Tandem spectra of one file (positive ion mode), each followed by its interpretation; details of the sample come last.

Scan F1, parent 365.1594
above 10% of base peak:
193.0130 [C9H5O5+]	279.0861 [C14H15O6+ loss of C5H10O]	69.0697 [C5H9+]
below 10%:
211.0239 [C9H7O6+]	365.1593 [C19H25O7+ precursor]	87.0801	243.0646
Assignment: Ion formula probably C19H25O7+. Retention time: 11.0 min.

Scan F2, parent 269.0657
above 10% of base peak:
149.0233 [C8H5O3+]	193.0495 [C10H9O4+ loss of C2H4O3]	103.0378 [C4H7O3+]
below 10%:
251.1068	167.0325	62.9979	177.0896	65.0229 [CH5O3+]	227.1418	64.0253	124.0491	232.0348	86.0182	191.0695	81.1102	195.0327	250.8045	181.0976
Assignment: Ion formula probably C12H13O7+. This scan alone may not settle the call. Retention time: 11.2 min.

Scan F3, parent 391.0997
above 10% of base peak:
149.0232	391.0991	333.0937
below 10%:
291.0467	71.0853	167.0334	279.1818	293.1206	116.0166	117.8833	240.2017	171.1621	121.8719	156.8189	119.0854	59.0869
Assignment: Tentative formulas, best first: C17H20NaO9+, score 0.52; C12H24O12P+, score 0.35; C14H24KO10+, score 0.12. If right, neutral C17H20O9, [M+Na]+. Assuming C17H20NaO9+: peaks explained: 333.0937 C15H18NaO7+, 291.0467 C12H12NaO7+, 149.0232 C8H5O3+, 71.0853 C5H11+. Retention time: 11.2 min.

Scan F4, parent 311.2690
above 10% of base peak:
293.2585 [C18H33N2O+ loss of H2O]	311.2690 [C18H35N2O2+ precursor]	100.1118 [C6H14N+]	212.1642 [C12H22NO2+ loss of C6H13N]
below 10%:
166.1588 [C11H20N+]	83.0852	194.1546
Assignment: [M+H]+ of C18H34N2O2; best candidate, uncertain: 1,8-diazacycloicosane-9,20-dione, O=C1CCCCCCCCCCC(=O)NCCCCCCN1. Retention time: 11.4 min.
Ranked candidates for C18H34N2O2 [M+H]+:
  1,8-diazacycloicosane-9,20-dione, O=C1CCCCCCCCCCC(=O)NCCCCCCN1 0.52
  other 0.48

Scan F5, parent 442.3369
above 10% of base peak:
59.0489 [C3H7O+]	117.0908 [C6H13O2+]	175.1330 [C9H19O3+]
below 10%:
115.0753 [C6H11O2+]	57.0332 [C3H5O+]	99.0802	101.0959	233.1759
Assignment: Likely PPG (7), CC(O)COC(C)COC(C)COC(C)COC(C)COC(C)COC(C)CO (C21H44O8, [M+NH4]+). Retention time: 11.5 min.
Ranked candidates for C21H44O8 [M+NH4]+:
  PPG (7), CC(O)COC(C)COC(C)COC(C)COC(C)COC(C)COC(C)CO 0.85
  CC(O)COCC(C)OCC(C)OCC(C)OCC(C)OCC(C)OCC(C)O 0.03
  other 0.12

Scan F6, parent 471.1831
above 10% of base peak:
281.0991 [C12H18NaO6+]	299.1096 [C12H20NaO7+]	195.0624 [C8H12NaO4+]	367.1356 [C16H24NaO8+]	213.0730 [C8H14NaO5+]	385.1464 [C16H26NaO9+ loss of C4H6O2]	471.1832 [C20H32NaO11+ precursor]
below 10%:
59.0488	193.0485	127.0364
Assignment: Likely CC(O)CC(=O)OC(C)CC(=O)OC(C)CC(=O)OC(C)CC(=O)OC(C)CC(=O)O (C20H32O11, [M+Na]+). Retention time: 11.5 min.
Ranked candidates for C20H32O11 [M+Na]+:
  CC(O)CC(=O)OC(C)CC(=O)OC(C)CC(=O)OC(C)CC(=O)OC(C)CC(=O)O 0.78
  other 0.22

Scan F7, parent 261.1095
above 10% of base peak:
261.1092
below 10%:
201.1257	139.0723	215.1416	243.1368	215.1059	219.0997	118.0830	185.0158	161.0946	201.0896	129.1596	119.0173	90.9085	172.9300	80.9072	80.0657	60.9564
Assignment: Ion formula probably C13H18NaO4+. Retention time: 11.7 min.

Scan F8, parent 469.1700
above 10% of base peak:
193.0493 [C10H9O4+]	149.0232 [C8H5O3+]	295.1175 [C15H19O6+]	159.0651 [C7H11O4+]	255.0858 [C12H15O6+]	189.0536 [C11H9O3+]	59.0489 [C3H7O+]	207.0652 [C11H11O4+]	160.0684	309.1321 [C16H21O6+]
below 10%:
387.2353	157.0493 [C7H9O4+]	233.0812 [C13H13O4+]	117.0910 [C6H13O2+]	251.0902	143.0336	133.0284	309.0956
Assignment: Ion C22H29O11+, likely [M+H]+ of C22H28O11; structure open. Retention time: 11.8 min.

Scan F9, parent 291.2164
above 10% of base peak:
57.0332 [C3H5O+]	115.0753 [C6H11O2+]	59.0486 [C3H7O+]	99.0802 [C6H11O+]	81.0697 [C6H9+]	157.1217 [C9H17O2+]	245.1542	97.0643 [C6H9O+]
below 10%:
231.1000	273.1493	165.9840	92.1010	195.9681	262.8337	88.0192	226.0632	158.8105	62.0633
Assignment: Tentatively C=CCOCC(C)OCC(C)OCC(C)OCC(C)O or a related isomer (C15H30O5, [M+H]+). Retention time: 11.8 min.
Ranked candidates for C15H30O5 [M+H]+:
  C=CCOCC(C)OCC(C)OCC(C)OCC(C)O 0.40
  2-[2-[2-(2-prop-2-enoxypropoxy)propoxy]propoxy]propan-1-ol, C=CCOC(C)COC(C)COC(C)COC(C)CO 0.18
  other 0.42

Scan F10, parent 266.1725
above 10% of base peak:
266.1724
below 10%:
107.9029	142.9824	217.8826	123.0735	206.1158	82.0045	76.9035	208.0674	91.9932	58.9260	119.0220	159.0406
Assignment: Ion formula C13H25NNaO3+; adduct and structure open. Another ion of the same compound would help confirm this. Retention time: 11.8 min.

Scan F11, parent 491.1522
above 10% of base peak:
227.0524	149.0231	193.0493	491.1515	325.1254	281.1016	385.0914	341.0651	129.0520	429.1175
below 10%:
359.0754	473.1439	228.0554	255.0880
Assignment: Ion formula probably C24H27O11+. This scan alone may not settle the call. Retention time: 11.8 min.

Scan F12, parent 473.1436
above 10% of base peak:
149.0230 [C8H5O3+]	385.0912 [C20H17O8+ loss of C4H8O2]	193.0492 [C10H9O4+]	341.0650 [C18H13O7+]	359.0756 [C18H15O8+]	429.1172 [C22H21O9+ loss of C2H4O]	175.0386 [C10H7O3+]	473.1430 [C24H25O10+ precursor]	386.0946
below 10%:
342.0685	430.1207	360.0789	150.0264	194.0527	219.0648 [C12H11O4+]	263.0911	343.0812	133.0282
Assignment: Tentatively O=C1OCCOCCOC(=O)c2cccc(c2)C(=O)OCCOCCOC(=O)c2cccc1c2 or a related isomer (C24H24O10, [M+H]+). Likely class: Carboxylic acids and derivatives. Retention time: 11.9 min.
Ranked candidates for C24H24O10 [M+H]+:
  O=C1OCCOCCOC(=O)c2ccc(cc2)C(=O)OCCOCCOC(=O)c2ccc1cc2 0.30
  O=C1OCCOCCOC(=O)c2cccc(c2)C(=O)OCCOCCOC(=O)c2cccc1c2 0.10
  O=C1OCCOCCOC(=O)c2ccccc2C(=O)OCCOCCOC(=O)c2ccccc21 0.05
  other 0.55

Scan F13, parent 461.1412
above 10% of base peak:
461.1407 [C21H26NaO10+ precursor]	375.0682 [C16H16NaO9+ loss of C5H10O]	389.2504	277.0679 [C12H14NaO6+]
below 10%:
388.2377	271.1519	347.1105	329.1928	225.0728	197.0061	432.7784	193.0498
Assignment: Ion C21H26NaO10+, likely [M+Na]+ of C21H26O10; structure open. This scan alone may not settle the call. Retention time: 12.0 min.

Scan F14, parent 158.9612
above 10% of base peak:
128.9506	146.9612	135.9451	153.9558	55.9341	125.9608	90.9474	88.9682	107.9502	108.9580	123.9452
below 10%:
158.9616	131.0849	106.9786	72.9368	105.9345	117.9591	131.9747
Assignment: Reads as inorganic or metal-containing ion. Retention time: 12.1 min.

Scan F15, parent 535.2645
above 10% of base peak:
99.0800 [C6H11O+]	132.0441 [C8H6NO+]	81.0695 [C6H9+]	117.0905 [C6H13O2+]	150.0547 [C8H8NO2+]	193.1427 [C9H21O4+]	69.0697 [C5H9+]	401.1695 [C21H25N2O6+]	93.0543 [C3H9O3+]	175.1325 [C9H19O3+]	459.2115 [C24H31N2O7+ loss of C3H8O2]
below 10%:
75.0437 [C3H7O2+]	85.0643 [C5H9O+]	157.1222 [C9H17O2+]	225.1015 [C14H13N2O+]	59.0489 [C3H7O+]	269.0909 [C15H13N2O3+]	106.0651 [C7H8N+]
Assignment: Ion C27H39N2O9+, likely [M+H]+ of C27H38N2O9; structure open. Retention time: 12.1 min.

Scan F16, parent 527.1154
above 10% of base peak:
527.1150 [C24H24NaO12+ precursor]	469.1095 [C22H22NaO10+ loss of C2H2O2]
below 10%:
251.0553 [C12H11O6+]	361.0935	195.8441	341.7412	523.9942	402.4751	267.8575	182.8306	151.8064	440.2268	79.9360	401.1579	149.0222 [C8H5O3+]	159.9033	51.0765	454.0363
Assignment: Ion formula probably C24H24NaO12+. Retention time: 12.1 min.

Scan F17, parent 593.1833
above 10% of base peak:
379.0995 [C16H20NaO9+]	477.0996 [C20H22NaO12+]	419.0932 [C18H20NaO10+]	593.1851 [C26H34NaO14+ precursor]	321.0931 [C14H18NaO7+]
below 10%:
535.1814 [C26H31O12+ loss of H3NaO2]	521.3367	255.0839 [C10H16NaO6+]	572.2167	173.9916	459.2090	366.8813	93.9488	359.7444	188.1081	316.0312	87.9290	61.0340
Assignment: Ion C26H34NaO14+, likely [M+Na]+ of C26H34O14; structure open. Retention time: 12.2 min.

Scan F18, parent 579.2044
above 10% of base peak:
227.0522 [C8H12NaO6+]	463.1202 [C20H24NaO11+]	579.2063 [C26H36NaO13+ precursor]	325.1251 [C14H22NaO7+]	375.1404 [C18H24NaO7+]	129.0520 [C4H10NaO3+]	281.1013 [C14H17O6+]
below 10%:
193.0492 [C10H9O4+]	385.0908	429.1199	149.0234 [C8H5O3+]	393.1546	491.1535	341.0644	277.0684	473.1440	359.0770
Assignment: Ion C26H36NaO13+, likely [M+Na]+ of C26H36O13; structure open. This scan alone may not settle the call. Retention time: 12.2 min.

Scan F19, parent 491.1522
above 10% of base peak:
491.1530 [C22H28NaO11+ precursor]	277.0680 [C12H14NaO6+]	375.1392	393.1506 [C18H26NaO8+ loss of C4H2O3]
below 10%:
238.1335	193.0490 [C10H9O4+]	149.0236 [C8H5O3+]	174.2166	301.1300	205.8065	157.1171	448.1137	202.8184	394.0751	474.5174	62.0066	325.0531 [C12H14NaO9+]	58.0428
Assignment: Ion formula probably C22H28NaO11+. Retention time: 12.3 min.

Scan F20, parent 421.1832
above 10% of base peak:
421.1849 [C20H30NaO8+ precursor]	305.0994 [C14H18NaO6+]	193.0495 [C10H9O4+]	149.0233 [C8H5O3+]
below 10%:
306.1028	217.0859 [C13H13O3+]	305.0656	261.1117 [C15H17O4+]	139.0725	207.0651	255.1569
Assignment: Ion C20H30NaO8+, likely [M+Na]+ of C20H30O8; structure open. Retention time: 12.4 min.
Ranked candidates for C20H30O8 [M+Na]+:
  bis[2-(2-ethoxyethoxy)ethyl] benzene-1,2-dicarboxylate, CCOCCOCCOC(=O)c1ccccc1C(=O)OCCOCCOCC 0.24
  bis[2-(2-ethoxyethoxy)ethyl] benzene-1,3-dicarboxylate, CCOCCOCCOC(=O)c1cccc(C(=O)OCCOCCOCC)c1 0.06
  bis[2-(2-ethoxyethoxy)ethyl] benzene-1,4-dicarboxylate, CCOCCOCCOC(=O)c1ccc(C(=O)OCCOCCOCC)cc1 0.05
  bis[1-(1-ethoxyethoxy)ethyl] benzene-1,4-dicarboxylate, CCOC(C)OC(C)OC(=O)c1ccc(C(=O)OC(C)OC(C)OCC)cc1 0.04
  CC(O)COCC(C)OC(=O)c1ccc(C(=O)OC(C)COCC(C)O)cc1 0.04
  other 0.57

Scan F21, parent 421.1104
above 10% of base peak:
421.1078 [C18H22NaO10+ precursor]	149.0231 [C8H5O3+]	305.0639 [C15H13O7+]	193.0493 [C10H9O4+]
below 10%:
207.0650 [C11H11O4+]	189.0545 [C11H9O3+]	217.0871	305.0972	255.1568	62.0372	320.7574	157.8496	55.0786	243.9186	219.8688	357.6654	133.8330	117.9128
Assignment: Ion C18H22NaO10+, likely [M+Na]+ of C18H22O10; structure open. Another ion of the same compound would help confirm this. Retention time: 12.6 min.

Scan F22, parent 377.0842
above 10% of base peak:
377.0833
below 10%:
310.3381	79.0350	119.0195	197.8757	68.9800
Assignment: Ion formula probably C16H18NaO9+. This scan alone may not settle the call. Retention time: 12.7 min.

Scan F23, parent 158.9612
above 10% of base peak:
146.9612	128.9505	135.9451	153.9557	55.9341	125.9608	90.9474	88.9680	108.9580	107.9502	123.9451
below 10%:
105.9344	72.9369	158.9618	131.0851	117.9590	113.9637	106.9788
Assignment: Reads as inorganic or metal-containing ion. Retention time: 12.9 min.

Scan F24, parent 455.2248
above 10% of base peak:
455.2246 [C21H36NaO9+ precursor]	267.1202 [C12H20NaO5+]	211.0938 [C9H16NaO4+]	245.1379 [C12H21O5+]	189.1117 [C9H17O4+]
below 10%:
125.0958 [C8H13O+]	97.1010 [C7H13+]	171.1014 [C9H15O3+]	62.9785	139.9763	397.2242	447.9180	263.7724	135.9711	272.8267	68.0426	157.0993	129.1151
Assignment: Ion formula probably C21H36NaO9+. Retention time: 12.9 min.

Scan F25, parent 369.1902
above 10% of base peak:
293.1382 [C16H21O5+ loss of C3H8O2]	253.1068 [C13H17O5+]	149.0232 [C8H5O3+]	189.0545 [C11H9O3+]	207.0651 [C11H11O4+]	167.0337 [C8H7O4+]
below 10%:
327.0791	235.0969	59.0493
Assignment: Ion C19H29O7+, likely [M+H]+ of C19H28O7; structure open. Retention time: 13.0 min.

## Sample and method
Source given for the study: environmental samples
Mass spectrometer: Q Exactive
Preparation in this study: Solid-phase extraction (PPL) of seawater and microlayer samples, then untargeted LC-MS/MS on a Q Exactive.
Setting: seaspray mesocosm
Material: sea surface microlayer
Extract: solid-phase extraction (PPL)
Data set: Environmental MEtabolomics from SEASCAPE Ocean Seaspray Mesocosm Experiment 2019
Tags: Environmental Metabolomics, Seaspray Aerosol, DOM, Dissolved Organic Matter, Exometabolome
